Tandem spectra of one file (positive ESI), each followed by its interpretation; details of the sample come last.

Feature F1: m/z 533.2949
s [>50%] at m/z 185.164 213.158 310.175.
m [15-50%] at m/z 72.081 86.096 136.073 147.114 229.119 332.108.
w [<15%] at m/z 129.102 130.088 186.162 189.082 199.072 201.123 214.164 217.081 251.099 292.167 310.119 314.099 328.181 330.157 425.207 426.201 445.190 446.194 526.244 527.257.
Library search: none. No formula scored well. Fragments with one fitting formula: 86.096 C5H12N+, 72.081 C4H10N+. Commonly read as 86.096 (leucine or isoleucine immonium), though other structures fit. RT 3.8 min.

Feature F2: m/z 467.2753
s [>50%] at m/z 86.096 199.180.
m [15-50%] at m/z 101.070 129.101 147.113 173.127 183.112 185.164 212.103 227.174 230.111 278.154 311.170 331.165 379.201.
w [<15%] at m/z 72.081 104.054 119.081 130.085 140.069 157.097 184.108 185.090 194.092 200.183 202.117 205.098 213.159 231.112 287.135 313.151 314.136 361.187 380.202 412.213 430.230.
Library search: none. No formula scored well. Fragments with one fitting formula: 101.070 C4H9N2O+, 86.096 C5H12N+, 72.081 C4H10N+. Commonly read as 86.096 (leucine or isoleucine immonium), though other structures fit. RT 3.4 min.

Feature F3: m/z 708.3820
s [>50%] at m/z 230.136 654.350 [C34H48N5O8+ loss of 3 H2O] 672.359 [C34H50N5O9+ loss of 2 H2O].
m [15-50%] at m/z 248.148 309.180 [C16H25N2O4+] 408.212 433.243 459.260 507.279 624.338 655.352 673.361 690.371 [C34H52N5O10+ loss of H2O] 708.384 [C34H54N5O11+ (precursor)].
w [<15%] at m/z 169.097 [C8H13N2O2+] 194.119 212.128 [C11H18NO3+] 231.097 [C9H15N2O5+] 261.163 [C20H21+] 265.156 268.166 289.155 [C16H21N2O3+] 291.163 [C11H23N4O5+] 327.200 337.176 355.189 360.191 390.202 [C20H28N3O5+] 409.217 461.273 489.270 525.286 625.345 [C30H49N4O10+ loss of C4H5NO] 656.341 691.377 705.982.
Ion formula probably C34H54N5O11+. (p = 0.52). RT 4.1 min.

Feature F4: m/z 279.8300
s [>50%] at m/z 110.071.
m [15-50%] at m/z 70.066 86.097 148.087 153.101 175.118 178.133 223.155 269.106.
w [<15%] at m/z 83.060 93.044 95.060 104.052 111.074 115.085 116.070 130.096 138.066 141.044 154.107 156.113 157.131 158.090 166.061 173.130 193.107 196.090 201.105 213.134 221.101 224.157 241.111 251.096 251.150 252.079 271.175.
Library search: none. No formula scored well. Fragments with one fitting formula: 70.066 C4H8N+. Commonly read as 70.066 (proline immonium), though other structures fit. RT 3.4 min.

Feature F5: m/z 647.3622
s [>50%] at m/z 201.123 [C9H17N2O3+] 385.171 403.182 [C16H27N4O8+].
m [15-50%] at m/z 86.097 [C5H12N+] 173.128 [C8H17N2O2+] 203.065 245.184 [C12H25N2O3+] 316.150 [C13H22N3O6+] 386.174 498.257 516.269.
w [<15%] at m/z 132.102 [C6H14NO2+] 157.060 [C6H9N2O3+] 174.130 175.071 183.112 [C9H15N2O2+] 202.126 270.144 [C12H20N3O4+] 271.127 288.154 [C12H22N3O5+] 296.195 [C15H26N3O3+] 298.139 [C13H20N3O5+] 314.206 [C15H28N3O4+] 317.153 332.217 [C15H30N3O5+] 358.159 [C15H24N3O7+] 367.159 375.185 387.176 404.185 453.232 470.260 471.254 488.273 499.259 647.361 [C28H51N6O11+ (precursor)].
[M+H]+ of C28H50N6O11; a weak lead is CCC(C)C(NC(=O)C(CC(=O)O)NC(=O)C(N)CO)C(=O)NC(CO)C(=O)NC(CC(C)C)C(=O)NC(CC(C)C)C(=O)O or something close to it. (p = 0.51). RT 4.2 min.

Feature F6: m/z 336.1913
s [>50%] at m/z 86.097 [C5H12N+] 120.080 [C8H10N+] 143.117 [C7H15N2O+ loss of C10H11NO3].
m [15-50%] at m/z 166.086 [C9H12NO2+ loss of C8H14N2O2].
w [<15%] at m/z 87.100 103.053 121.084 131.049 144.118 149.061 171.112.
[M+H]+ of C17H25N3O4; a weak lead is Gly-Leu-Phe, CC(C)CC(NC(=O)CN)C(=O)NC(Cc1ccccc1)C(=O)O or something close to it. (p = 0.52). RT 3.9 min.
Chance of each structure for C17H25N3O4 [M+H]+: Gly-Ile-Phe, CCC(C)C(NC(=O)CN)C(=O)NC(Cc1ccccc1)C(=O)O (0.22); Gly-Leu-Phe, CC(C)CC(NC(=O)CN)C(=O)NC(Cc1ccccc1)C(=O)O (0.19); something else (0.59)

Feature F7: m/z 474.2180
s [>50%] at m/z 132.101 [C6H14NO2+].
m [15-50%] at m/z 86.097 [C5H12N+].
w [<15%] at m/z 127.038 133.103.
Ion formula probably C18H36NO13+. This ion alone may not settle the call. (p = 0.67). RT 0.4 min.

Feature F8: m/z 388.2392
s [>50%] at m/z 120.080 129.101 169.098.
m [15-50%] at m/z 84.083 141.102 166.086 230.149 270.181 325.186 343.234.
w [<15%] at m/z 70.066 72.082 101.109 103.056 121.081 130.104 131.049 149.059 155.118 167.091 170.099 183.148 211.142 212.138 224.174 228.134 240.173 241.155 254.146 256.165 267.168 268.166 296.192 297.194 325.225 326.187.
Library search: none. No formula scored well. Fragments with one fitting formula: 155.118 C8H15N2O+, 72.082 C4H10N+, 70.066 C4H8N+. RT 4.0 min.

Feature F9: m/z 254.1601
s [>50%] at m/z 195.112 [C10H15N2O2+ loss of CH5N3].
m [15-50%] at m/z 125.070 [C6H9N2O+ loss of C5H11N3O] 167.117 [C9H15N2O+ loss of C2H5N3O].
w [<15%] at m/z 70.066 98.060 [C5H8NO+ loss of C6H12N4O] 122.096 154.072 168.120 194.127 [C10H16N3O+ loss of CH4N2O] 196.116 254.160 [C11H20N5O2+ (precursor)].
[M+H]+ of C11H19N5O2; a weak lead is Verpacamide A, NC(N)=NCCCC1NC(=O)C2CCCN2C1=O or something close to it. (p = 0.58). RT 0.4 min.
Chance of each structure for C11H19N5O2 [M+H]+: Verpacamide A, NC(N)=NCCCC1NC(=O)C2CCCN2C1=O (0.58); something else (0.42)

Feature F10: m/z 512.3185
s [>50%] at m/z 512.318 [C23H42N7O6+ (precursor)].
m [15-50%] at m/z 86.097 [C5H12N+] 175.117 [C6H15N4O2+].
w [<15%] at m/z 112.087 [C5H10N3+] 115.084 116.071 [C5H10NO2+] 130.097 [C5H12N3O+] 133.059 [C4H9N2O3+] 156.111 158.092 [C6H12N3O2+] 159.094 176.122 197.126 198.130 228.167 229.154 [C11H21N2O3+] 271.176 [C12H23N4O3+] 272.180 288.201 [C12H26N5O3+] 338.209 470.294 [C22H40N5O6+ loss of CH2N2].
Ion C23H42N7O6+, likely [M+H]+ of C23H41N7O6; structure open. (p = 0.87). RT 3.6 min.

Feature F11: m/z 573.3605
s [>50%] at m/z 147.075 [C5H11N2O3+] 199.180 [C11H23N2O+] 227.175 [C12H23N2O2+] 248.123 [C9H18N3O5+].
m [15-50%] at m/z 86.096 [C5H12N+] 201.124 [C9H17N2O3+] 326.245 [C17H32N3O3+] 347.191 [C14H27N4O6+].
w [<15%] at m/z 72.082 130.050 [C5H8NO3+] 148.077 170.044 [C7H8NO4+] 173.126 183.110 185.161 200.185 213.084 213.154 228.179 230.111 [C9H16N3O4+] 231.099 249.128 258.108 [C10H16N3O5+] 314.200 327.248 329.182 [C14H25N4O5+] 330.180 348.200 [C16H30NO7+] 399.291 409.279 427.289 428.298 555.342 573.360 [C26H49N6O8+ (precursor)].
[M+H]+ of C26H48N6O8; a weak lead is CCC(C)C(NC(=O)C(N)CC(C)C)C(=O)NC(C(=O)NC(C(=O)NC(CCC(N)=O)C(=O)O)C(C)O)C(C)C or something close to it. (p = 0.52). RT 3.3 min.
Chance of each structure for C26H48N6O8 [M+H]+: CCC(C)C(NC(=O)C(N)CC(C)C)C(=O)NC(C(=O)NC(C(=O)NC(CCC(N)=O)C(=O)O)C(C)O)C(C)C (0.25); something else (0.75)

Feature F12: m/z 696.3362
s [>50%] at m/z 159.091 [C10H11N2+] 351.134 368.161.
m [15-50%] at m/z 143.117 [C7H15N2O+] 171.112 [C8H15N2O2+] 228.133 [C10H18N3O3+] 260.139 [C14H18N3O2+] 288.133 [C15H18N3O3+] 311.170 327.143 329.181 352.136 487.267 497.253 515.261 696.337 [C34H46N7O9+ (precursor)].
w [<15%] at m/z 130.062 132.079 [C9H10N+] 160.095 212.104 230.112 283.178 284.164 301.187 [C13H25N4O4+] 312.172 330.184 345.155 369.164 370.189 388.197 398.181 416.194 469.257 488.269 508.221 678.328 [C34H44N7O8+ loss of H2O].
[M+H]+ of C34H45N7O9; a weak lead is CC(NC(=O)C(N)C(C)C)C(=O)NCC(=O)NC(C(=O)NC(Cc1c[nH]c2ccccc12)C(=O)NC(Cc1ccc(O)cc1)C(=O)O)C(C)O or something close to it. Likely class: Polypeptides. (p = 0.52). RT 3.8 min.
Chance of each structure for C34H45N7O9 [M+H]+: CC(NC(=O)C(N)C(C)C)C(=O)NCC(=O)NC(C(=O)NC(Cc1c[nH]c2ccccc12)C(=O)NC(Cc1ccc(O)cc1)C(=O)O)C(C)O (0.41); something else (0.59)

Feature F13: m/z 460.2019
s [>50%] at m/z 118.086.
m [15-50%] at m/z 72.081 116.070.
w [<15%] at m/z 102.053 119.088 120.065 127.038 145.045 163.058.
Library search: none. Formula candidates: C21H34NO8S+, score 0.14. Fragments with one fitting formula: 120.065 C4H10NO3+, 118.086 C5H12NO2+, 116.070 C5H10NO2+, 102.053 C4H8NO2+, 72.081 C4H10N+. RT 0.3 min.

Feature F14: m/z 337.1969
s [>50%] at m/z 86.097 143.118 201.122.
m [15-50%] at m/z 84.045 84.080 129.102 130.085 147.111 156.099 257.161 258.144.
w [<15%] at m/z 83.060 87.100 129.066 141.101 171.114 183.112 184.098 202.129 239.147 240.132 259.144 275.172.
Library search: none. Formula candidates: C14H29N2O7+, score 0.15. Fragments with one fitting formula: 147.111 C6H15N2O2+, 143.118 C7H15N2O+, 86.097 C5H12N+, 84.080 C5H10N+, 84.045 C4H6NO+, 83.060 C4H7N2+. Commonly read as 86.097 (leucine or isoleucine immonium), 84.080 (lysine or pipecolate immonium), 84.045 (glutamate or glutamine fragment), though other structures fit. RT 2.9 min.

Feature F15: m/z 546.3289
s [>50%] at m/z 169.096 [C8H13N2O2+].
m [15-50%] at m/z 141.101 [C7H13N2O+] 183.149 [C10H19N2O+] 211.143 [C11H19N2O2+] 265.154 [C14H21N2O3+] 268.165 [C13H22N3O3+] 282.180 [C14H24N3O3+] 381.249 433.244 546.329 [C28H44N5O6+ (precursor)].
w [<15%] at m/z 70.066 [C4H8N+] 72.081 86.097 [C5H12N+] 126.054 142.104 143.117 [C7H15N2O+] 166.086 [C9H12NO2+] 170.099 171.112 [C8H15N2O2+] 212.147 240.169 [C12H22N3O2+] 266.159 269.168 283.184 286.174 336.190 353.254 354.257 382.253 434.248.
[M+H]+ of C28H43N5O6; a weak lead is CCC(C)C(N)C(=O)N1CCCC1C(=O)NC(C)C(=O)NC(C(=O)NC(Cc1ccccc1)C(=O)O)C(C)C or something close to it. (p = 0.52). RT 4.2 min.
Chance of each structure for C28H43N5O6 [M+H]+: CCC(C)C(N)C(=O)N1CCCC1C(=O)NC(C)C(=O)NC(C(=O)NC(Cc1ccccc1)C(=O)O)C(C)C (0.41); CC(C)CC(N)C(=O)N1CCCC1C(=O)NC(C)C(=O)NC(C(=O)NC(Cc1ccccc1)C(=O)O)C(C)C (in silico) (0.04); something else (0.55)

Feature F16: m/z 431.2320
s [>50%] at m/z 247.110 [C10H19N2O3S+ loss of C9H16N2O2].
m [15-50%] at m/z 157.133 [C8H17N2O+].
w [<15%] at m/z 70.066 [C4H8N+] 86.097 [C5H12N+] 150.057 [C5H12NO2S+] 153.100 158.135 185.126 199.105 201.104 248.111 249.107.
[M+H]+ of C19H34N4O5S; a weak lead is CCC(C)C(NC(=O)C(C)N)C(=O)N1CCCC1C(=O)NC(CCSC)C(=O)O or something close to it. (p = 0.51). RT 3.5 min.
Chance of each structure for C19H34N4O5S [M+H]+: CCC(C)C(NC(=O)C(C)N)C(=O)N1CCCC1C(=O)NC(CCSC)C(=O)O (0.35); CSCCC(NC(=O)C1CCCN1C(=O)C(CC(C)C)NC(=O)C(C)N)C(=O)O (0.18); something else (0.47)

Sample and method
Source given for the study: food metagenome
MS platform: maXis
Study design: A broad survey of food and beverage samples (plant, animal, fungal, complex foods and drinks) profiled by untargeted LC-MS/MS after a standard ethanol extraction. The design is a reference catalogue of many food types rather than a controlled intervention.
Extract: ethanol-water (9:1)
Food category: food_source_complex
Material: Infant_formula_NFS
Method: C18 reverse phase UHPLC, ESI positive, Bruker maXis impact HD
Setting: liquid
Project: GFOP - Food - Beverage - Data set 1
Repository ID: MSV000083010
